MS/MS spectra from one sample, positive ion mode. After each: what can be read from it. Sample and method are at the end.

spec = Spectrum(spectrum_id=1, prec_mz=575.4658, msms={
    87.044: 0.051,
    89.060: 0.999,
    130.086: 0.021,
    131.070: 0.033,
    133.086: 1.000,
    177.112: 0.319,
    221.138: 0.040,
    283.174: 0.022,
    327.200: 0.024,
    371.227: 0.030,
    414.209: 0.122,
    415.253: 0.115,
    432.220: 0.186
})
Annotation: Fragments with one fitting formula: 89.060 C4H9O2+, 87.044 C4H7O2+. Possible markers: 89.060 (polyethylene glycol unit). No confident formula. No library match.

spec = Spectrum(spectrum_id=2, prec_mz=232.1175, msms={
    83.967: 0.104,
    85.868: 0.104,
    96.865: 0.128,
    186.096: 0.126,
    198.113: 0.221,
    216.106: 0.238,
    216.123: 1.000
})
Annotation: Tentative formulas, best first: C10H18NO5+ (score 0.19, explains 44%). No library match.

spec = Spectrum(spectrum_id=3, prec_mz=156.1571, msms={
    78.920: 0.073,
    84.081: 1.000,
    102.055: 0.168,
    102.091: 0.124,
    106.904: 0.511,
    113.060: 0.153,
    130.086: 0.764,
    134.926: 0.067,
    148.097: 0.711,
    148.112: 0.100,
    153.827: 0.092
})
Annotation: No confident formula. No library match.
